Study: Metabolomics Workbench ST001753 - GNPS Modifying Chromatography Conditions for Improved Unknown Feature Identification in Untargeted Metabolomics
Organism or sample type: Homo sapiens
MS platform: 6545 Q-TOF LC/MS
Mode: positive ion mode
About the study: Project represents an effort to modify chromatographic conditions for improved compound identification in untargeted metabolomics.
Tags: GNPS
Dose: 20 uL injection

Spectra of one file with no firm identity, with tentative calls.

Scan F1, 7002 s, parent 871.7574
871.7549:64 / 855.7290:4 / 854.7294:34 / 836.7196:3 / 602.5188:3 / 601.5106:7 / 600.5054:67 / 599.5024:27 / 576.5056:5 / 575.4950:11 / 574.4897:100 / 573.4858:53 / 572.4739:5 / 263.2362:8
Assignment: Ion formula C55H100NO6+; adduct and structure open. What was isolated is the M+1 isotope of that ion.

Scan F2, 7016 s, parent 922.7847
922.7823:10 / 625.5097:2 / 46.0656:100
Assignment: Ion formula probably C59H104NO6+.

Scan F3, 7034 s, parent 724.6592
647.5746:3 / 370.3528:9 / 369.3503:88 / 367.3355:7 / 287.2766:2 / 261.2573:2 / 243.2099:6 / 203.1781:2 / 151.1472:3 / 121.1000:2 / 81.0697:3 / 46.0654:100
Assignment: Formula candidates: C48H86NO3+ (score 0.84, explains 66%). Assuming C48H86NO3+: main product ions: 369.3503 C27H45+, 367.3355 C27H43+, 243.2099 C18H27+.

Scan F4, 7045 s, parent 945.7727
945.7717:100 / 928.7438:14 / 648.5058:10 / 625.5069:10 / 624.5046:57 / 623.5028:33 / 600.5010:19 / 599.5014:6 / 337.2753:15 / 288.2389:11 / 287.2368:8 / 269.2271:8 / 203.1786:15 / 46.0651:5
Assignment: Neutral losses: NH3 to 928.7438. Small ions: 46.0651 C2H8N+.

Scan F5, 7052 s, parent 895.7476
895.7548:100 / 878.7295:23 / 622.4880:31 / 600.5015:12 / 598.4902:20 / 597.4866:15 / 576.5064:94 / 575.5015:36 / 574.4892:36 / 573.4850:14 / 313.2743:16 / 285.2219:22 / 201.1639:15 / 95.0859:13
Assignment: Small ions: 95.0859 C7H11+. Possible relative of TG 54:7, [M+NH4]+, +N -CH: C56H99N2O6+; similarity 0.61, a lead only.

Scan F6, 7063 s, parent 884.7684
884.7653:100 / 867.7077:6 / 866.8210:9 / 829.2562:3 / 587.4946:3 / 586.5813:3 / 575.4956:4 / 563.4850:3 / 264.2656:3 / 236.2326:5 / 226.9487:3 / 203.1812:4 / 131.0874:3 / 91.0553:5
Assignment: Ion formula probably C56H102NO6+.

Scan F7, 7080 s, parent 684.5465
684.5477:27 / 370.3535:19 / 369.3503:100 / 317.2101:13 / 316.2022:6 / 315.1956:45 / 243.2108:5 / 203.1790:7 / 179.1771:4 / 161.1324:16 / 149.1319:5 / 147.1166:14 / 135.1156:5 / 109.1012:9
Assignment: Small ions: 161.1324 C12H17+, 147.1166 C11H15+, 109.1012 C8H13+.

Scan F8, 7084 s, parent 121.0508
121.0506:100 [C5H5N4+ (precursor)] / 94.0400:57 [C4H4N3+ (loss of HCN)] / 92.8999:1 / 67.0291:15 [C3H3N2+ (loss of C2H2N2)] / 52.0186:3 [C3H2N+ (loss of C2H3N3)] / 43.0296:3
Assignment: Likely Purine, c1ncc2nc[nH]c2n1 (C5H4N4, [M+H]+).
Ranked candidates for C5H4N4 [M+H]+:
  Purine, c1ncc2nc[nH]c2n1 (86%)
  not listed (14%)

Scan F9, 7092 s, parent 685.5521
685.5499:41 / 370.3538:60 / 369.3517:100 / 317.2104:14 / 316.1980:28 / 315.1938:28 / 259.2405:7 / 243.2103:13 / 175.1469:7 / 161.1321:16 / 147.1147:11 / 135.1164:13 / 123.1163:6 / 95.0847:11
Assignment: Small ions: 161.1321 C12H17+, 135.1164 C10H15+, 123.1163 C9H15+.

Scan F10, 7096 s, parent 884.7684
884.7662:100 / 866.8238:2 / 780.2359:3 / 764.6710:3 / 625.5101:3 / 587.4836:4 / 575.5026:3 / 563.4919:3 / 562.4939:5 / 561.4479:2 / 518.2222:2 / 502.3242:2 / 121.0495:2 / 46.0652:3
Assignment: Ion formula probably C56H102NO6+.

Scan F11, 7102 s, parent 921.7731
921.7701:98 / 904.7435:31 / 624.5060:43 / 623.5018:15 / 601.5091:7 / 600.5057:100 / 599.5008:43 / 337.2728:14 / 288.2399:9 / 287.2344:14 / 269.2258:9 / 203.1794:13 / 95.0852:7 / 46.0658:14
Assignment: Ion formula C59H102NO6+; adduct and structure open. What was isolated is the M+1 isotope of that ion.

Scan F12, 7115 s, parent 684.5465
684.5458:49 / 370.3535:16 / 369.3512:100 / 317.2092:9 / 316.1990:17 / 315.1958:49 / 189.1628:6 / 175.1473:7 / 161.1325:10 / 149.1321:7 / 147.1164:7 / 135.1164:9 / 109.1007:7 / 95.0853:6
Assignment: Small ions: 161.1325 C12H17+, 149.1321 C11H17+, 147.1164 C11H15+, 135.1164 C10H15+, 109.1007 C8H13+, 95.0853 C7H11+.

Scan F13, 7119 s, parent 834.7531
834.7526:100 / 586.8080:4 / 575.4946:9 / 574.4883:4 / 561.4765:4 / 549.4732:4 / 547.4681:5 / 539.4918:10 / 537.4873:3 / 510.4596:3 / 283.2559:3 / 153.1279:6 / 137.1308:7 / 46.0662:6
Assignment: Ion formula probably C52H100NO6+.

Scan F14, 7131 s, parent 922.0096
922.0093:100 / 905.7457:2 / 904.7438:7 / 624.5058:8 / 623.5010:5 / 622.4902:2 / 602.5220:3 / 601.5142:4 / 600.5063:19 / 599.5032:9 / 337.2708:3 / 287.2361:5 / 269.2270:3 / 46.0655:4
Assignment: Small ions: 46.0655 C2H8N+.

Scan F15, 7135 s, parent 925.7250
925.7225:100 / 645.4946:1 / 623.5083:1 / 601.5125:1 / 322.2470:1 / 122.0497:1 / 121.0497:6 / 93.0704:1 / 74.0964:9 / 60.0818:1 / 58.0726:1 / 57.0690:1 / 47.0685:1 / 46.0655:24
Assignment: Ion formula C59H98NaO6+; adduct and structure open. This ion alone may not settle the call.

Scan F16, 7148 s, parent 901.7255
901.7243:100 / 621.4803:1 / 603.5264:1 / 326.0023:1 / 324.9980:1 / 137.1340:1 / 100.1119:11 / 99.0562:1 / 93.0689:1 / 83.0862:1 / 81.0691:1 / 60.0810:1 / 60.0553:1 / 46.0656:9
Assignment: Ion formula C57H98NaO6+; adduct and structure open. This ion alone may not settle the call.

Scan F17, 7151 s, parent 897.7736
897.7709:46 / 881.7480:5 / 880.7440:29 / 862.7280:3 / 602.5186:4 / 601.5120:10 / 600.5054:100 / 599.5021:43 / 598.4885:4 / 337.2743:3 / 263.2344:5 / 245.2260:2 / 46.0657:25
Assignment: Ion formula C57H102NO6+; adduct and structure open. What was isolated is the M+1 isotope of that ion.

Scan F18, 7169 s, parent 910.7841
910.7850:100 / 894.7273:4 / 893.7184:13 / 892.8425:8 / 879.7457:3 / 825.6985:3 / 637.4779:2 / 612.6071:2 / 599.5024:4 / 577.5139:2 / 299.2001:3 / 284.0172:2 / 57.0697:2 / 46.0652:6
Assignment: Ion formula probably C58H104NO6+.

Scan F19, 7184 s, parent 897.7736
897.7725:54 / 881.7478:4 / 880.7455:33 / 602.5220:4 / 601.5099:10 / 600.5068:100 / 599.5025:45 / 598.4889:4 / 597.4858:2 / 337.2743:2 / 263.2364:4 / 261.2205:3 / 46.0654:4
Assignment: Ion formula C57H102NO6+; adduct and structure open. What was isolated is the M+1 isotope of that ion.

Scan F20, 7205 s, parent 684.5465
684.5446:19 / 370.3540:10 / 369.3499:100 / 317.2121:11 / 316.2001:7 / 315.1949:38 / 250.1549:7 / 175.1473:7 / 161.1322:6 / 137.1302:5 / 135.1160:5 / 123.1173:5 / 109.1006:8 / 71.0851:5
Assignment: Small ions: 161.1322 C12H17+, 109.1006 C8H13+.

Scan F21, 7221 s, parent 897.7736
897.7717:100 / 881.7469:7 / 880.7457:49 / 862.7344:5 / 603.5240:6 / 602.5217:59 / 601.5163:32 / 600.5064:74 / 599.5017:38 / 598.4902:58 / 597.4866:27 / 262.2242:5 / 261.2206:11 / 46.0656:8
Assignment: Neutral losses: NH3 to 880.7457. Small ions: 46.0656 C2H8N+.

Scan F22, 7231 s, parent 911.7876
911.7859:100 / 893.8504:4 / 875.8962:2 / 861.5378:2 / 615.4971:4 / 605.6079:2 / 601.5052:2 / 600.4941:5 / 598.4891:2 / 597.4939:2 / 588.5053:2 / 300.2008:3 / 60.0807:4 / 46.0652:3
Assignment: Ion formula probably C58H104NO6+. What was isolated is the M+1 isotope of that ion.

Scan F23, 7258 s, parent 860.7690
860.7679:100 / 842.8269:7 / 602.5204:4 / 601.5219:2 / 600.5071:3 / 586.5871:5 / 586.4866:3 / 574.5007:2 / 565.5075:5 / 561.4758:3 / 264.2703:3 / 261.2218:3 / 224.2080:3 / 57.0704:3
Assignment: Ion formula probably C54H102NO6+.

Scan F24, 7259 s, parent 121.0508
121.0507:100 [C5H5N4+ (precursor)] / 94.0400:74 [C4H4N3+ (loss of HCN)] / 67.0295:24 [C3H3N2+ (loss of C2H2N2)] / 52.0187:5 [C3H2N+ (loss of C2H3N3)]
Assignment: Likely Purine, c1ncc2nc[nH]c2n1 (C5H4N4, [M+H]+).
Ranked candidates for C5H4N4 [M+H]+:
  Purine, c1ncc2nc[nH]c2n1 (86%)
  not listed (14%)

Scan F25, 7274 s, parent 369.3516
369.3519:100 [C27H45+ (precursor)] / 175.1476:49 [C13H19+ (loss of C14H26)] / 161.1333:82 / 149.1310:60 / 147.1166:36 [C11H15+] / 135.1172:40 [C10H15+] / 123.1170:33 [C9H15+] / 121.1016:23 [C9H13+] / 109.1019:44 [C8H13+] / 107.0852:51 [C8H11+] / 97.1013:28 [C7H13+] / 95.0853:34 [C7H11+] / 81.0699:72 [C6H9+] / 67.0538:27 [C5H7+]
Assignment: Ion formula C27H45+; adduct and structure open. Class: Steroids and steroid derivatives.

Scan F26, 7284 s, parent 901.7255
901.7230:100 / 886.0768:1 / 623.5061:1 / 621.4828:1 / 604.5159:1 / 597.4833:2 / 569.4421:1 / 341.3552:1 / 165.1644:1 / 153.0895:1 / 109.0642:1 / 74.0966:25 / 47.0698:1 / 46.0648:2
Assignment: Ion formula C57H98NaO6+; adduct and structure open. This ion alone may not settle the call.

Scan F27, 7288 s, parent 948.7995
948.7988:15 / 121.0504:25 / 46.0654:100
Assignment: Small ions: 121.0504 C5H5N4+, 46.0654 C2H8N+.

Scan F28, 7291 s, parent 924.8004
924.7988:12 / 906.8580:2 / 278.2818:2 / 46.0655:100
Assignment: Ion formula probably C59H106NO6+.

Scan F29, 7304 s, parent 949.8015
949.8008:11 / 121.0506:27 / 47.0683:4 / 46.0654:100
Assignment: Small ions: 121.0506 C5H5N4+, 46.0654 C2H8N+.
